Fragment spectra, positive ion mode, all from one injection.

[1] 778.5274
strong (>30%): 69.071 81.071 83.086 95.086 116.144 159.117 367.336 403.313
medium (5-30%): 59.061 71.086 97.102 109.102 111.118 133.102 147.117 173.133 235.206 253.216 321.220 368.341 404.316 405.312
Small ions: 116.144 C7H18N+, 95.086 C7H11+, 69.071 C5H9+. Retention 966 s.

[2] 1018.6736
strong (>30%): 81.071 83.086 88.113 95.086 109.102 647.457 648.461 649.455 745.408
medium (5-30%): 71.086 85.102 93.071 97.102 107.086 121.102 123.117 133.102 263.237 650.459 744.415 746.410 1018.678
Small ions: 95.086 C7H11+, 88.113 C5H14N+, 81.071 C6H9+. Retention 966 s.

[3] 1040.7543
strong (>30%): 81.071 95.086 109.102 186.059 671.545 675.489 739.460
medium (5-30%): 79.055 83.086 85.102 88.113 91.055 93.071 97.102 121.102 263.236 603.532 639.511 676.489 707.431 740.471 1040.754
Small ions: 109.102 C8H13+, 95.086 C7H11+, 81.071 C6H9+. Retention 969 s.

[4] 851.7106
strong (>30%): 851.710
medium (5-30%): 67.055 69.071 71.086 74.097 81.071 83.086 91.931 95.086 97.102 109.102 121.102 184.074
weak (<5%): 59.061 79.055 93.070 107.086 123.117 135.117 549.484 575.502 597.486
Small ions: 95.086 C7H11+, 81.071 C6H9+, 67.055 C5H7+. Retention 966 s.

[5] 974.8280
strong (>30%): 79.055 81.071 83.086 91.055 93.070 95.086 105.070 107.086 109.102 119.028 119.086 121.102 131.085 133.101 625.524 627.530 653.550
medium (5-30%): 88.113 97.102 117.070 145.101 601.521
Small ions: 95.086 C7H11+, 91.055 C7H7+, 81.071 C6H9+. Retention 972 s.

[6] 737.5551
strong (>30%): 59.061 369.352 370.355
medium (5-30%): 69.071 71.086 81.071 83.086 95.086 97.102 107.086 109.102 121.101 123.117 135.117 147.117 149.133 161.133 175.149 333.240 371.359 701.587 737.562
Small ions: 109.102 C8H13+, 95.086 C7H11+, 59.061 C2H7N2+. Retention 968 s.

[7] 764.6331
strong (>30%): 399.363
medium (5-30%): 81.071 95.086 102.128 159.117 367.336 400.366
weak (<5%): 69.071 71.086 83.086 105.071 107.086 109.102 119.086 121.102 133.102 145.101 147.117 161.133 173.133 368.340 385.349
Small ions: 102.128 C6H16N+, 95.086 C7H11+, 81.071 C6H9+. Retention 973 s.

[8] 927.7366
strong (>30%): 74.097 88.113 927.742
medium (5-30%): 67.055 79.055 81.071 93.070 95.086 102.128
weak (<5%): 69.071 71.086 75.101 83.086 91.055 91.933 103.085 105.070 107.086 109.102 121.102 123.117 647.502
Tentative composition C59H100NaO6+. Retention 961 s.

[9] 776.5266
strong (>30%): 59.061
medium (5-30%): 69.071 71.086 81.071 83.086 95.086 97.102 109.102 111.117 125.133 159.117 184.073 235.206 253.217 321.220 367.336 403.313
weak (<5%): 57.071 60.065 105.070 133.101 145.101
Small ions: 95.086 C7H11+, 69.071 C5H9+, 59.061 C2H7N2+. Retention 967 s.

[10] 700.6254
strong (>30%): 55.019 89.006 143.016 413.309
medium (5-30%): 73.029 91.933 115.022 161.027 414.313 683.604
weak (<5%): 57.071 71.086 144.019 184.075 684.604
Tentative composition C42H86NO4S+. Retention 963 s.
Ranked candidates for C42H82O4S [M+NH4]+: CC(C)CCCCCCCCCCCCCCCOC(=O)CCSCCC(=O)OCCCCCCCCCCCCCCCC(C)C, p=0.20; octadecyl 3-(3-octadecoxy-3-oxopropyl)sulfanylpropanoate, CCCCCCCCCCCCCCCCCCOC(=O)CCSCCC(=O)OCCCCCCCCCCCCCCCCCC, p=0.11; CCCCCCCCC(CCCCCCCC)COC(=O)CCSCCC(=O)OCC(CCCCCCCC)CCCCCCCC, p=0.07; something else, p=0.62

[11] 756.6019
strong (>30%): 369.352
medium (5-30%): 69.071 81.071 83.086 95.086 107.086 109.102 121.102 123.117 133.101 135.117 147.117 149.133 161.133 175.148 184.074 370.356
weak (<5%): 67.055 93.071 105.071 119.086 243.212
Candidate ion formulas, none certain: C43H82NO9+ (score 0.20, explains 94%). Small ions: 109.102 C8H13+, 95.086 C7H11+, 81.071 C6H9+. Retention 961 s.

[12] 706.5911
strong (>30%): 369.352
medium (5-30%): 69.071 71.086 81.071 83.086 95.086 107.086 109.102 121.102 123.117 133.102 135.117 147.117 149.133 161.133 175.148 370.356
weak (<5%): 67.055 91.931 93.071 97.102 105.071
Tentative composition C43H80NO6+. The call may need more than this one scan. Retention 966 s.

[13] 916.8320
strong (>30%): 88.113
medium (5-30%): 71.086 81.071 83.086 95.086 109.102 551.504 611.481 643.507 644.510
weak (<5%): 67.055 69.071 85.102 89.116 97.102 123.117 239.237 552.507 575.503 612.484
Small ions: 95.086 C7H11+, 88.113 C5H14N+, 81.071 C6H9+. Retention 970 s.

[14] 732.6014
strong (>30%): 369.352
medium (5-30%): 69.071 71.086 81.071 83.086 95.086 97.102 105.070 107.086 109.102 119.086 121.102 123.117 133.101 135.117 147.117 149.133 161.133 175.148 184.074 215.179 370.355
Candidate ion formulas, none certain: C41H82NO9+ (score 0.33, explains 94%). Small ions: 109.102 C8H13+, 95.086 C7H11+, 81.071 C6H9+. Retention 960 s.

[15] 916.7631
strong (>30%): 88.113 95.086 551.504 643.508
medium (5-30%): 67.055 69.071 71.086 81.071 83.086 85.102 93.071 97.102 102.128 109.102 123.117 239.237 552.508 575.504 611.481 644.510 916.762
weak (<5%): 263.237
Small ions: 95.086 C7H11+, 88.113 C5H14N+, 81.071 C6H9+. Retention 965 s.

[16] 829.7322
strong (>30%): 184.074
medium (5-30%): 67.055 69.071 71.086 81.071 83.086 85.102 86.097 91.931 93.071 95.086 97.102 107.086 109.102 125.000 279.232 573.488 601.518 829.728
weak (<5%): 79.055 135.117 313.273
Small ions: 109.102 C8H13+, 95.086 C7H11+, 81.071 C6H9+. Retention 971 s.

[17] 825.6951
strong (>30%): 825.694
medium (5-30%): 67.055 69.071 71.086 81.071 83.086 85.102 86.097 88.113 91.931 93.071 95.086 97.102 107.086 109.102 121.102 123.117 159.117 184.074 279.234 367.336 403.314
Small ions: 109.102 C8H13+, 95.086 C7H11+, 81.071 C6H9+. Retention 967 s.

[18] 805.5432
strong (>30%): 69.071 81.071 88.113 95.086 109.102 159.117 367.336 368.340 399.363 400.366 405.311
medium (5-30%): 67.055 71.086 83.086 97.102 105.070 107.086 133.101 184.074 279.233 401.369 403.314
Small ions: 109.102 C8H13+, 95.086 C7H11+, 81.071 C6H9+. Retention 972 s.

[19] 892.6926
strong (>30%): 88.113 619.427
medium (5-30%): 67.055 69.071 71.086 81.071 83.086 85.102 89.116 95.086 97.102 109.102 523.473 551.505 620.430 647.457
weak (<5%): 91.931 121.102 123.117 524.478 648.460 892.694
Small ions: 95.086 C7H11+, 88.113 C5H14N+, 81.071 C6H9+. Retention 967 s.

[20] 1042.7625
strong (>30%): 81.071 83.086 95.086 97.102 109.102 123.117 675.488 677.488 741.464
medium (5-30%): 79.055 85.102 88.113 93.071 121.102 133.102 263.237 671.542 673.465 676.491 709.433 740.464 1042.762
Small ions: 109.102 C8H13+, 95.086 C7H11+, 81.071 C6H9+. Retention 967 s.

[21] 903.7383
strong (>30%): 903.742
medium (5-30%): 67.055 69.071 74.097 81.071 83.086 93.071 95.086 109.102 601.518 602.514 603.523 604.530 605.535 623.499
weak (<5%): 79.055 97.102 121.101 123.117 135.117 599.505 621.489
Tentative composition C57H100NaO6+. Retention 973 s.

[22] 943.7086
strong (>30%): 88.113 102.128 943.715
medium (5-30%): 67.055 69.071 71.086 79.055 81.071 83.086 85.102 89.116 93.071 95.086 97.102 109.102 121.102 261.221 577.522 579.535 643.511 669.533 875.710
Tentative composition C59H100KO6+. This ion alone may not settle the call. Some main peaks are unassigned, so the spectrum may be mixed. Retention 964 s.

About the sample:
Source: Homo sapiens
MS platform: Q-Exactive
Preparation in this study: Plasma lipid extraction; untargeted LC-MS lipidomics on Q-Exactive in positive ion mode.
Material: plasma
Method: positive mode LC-MS, Q-Exactive
Clinical group: early-stage lung cancer
Dataset: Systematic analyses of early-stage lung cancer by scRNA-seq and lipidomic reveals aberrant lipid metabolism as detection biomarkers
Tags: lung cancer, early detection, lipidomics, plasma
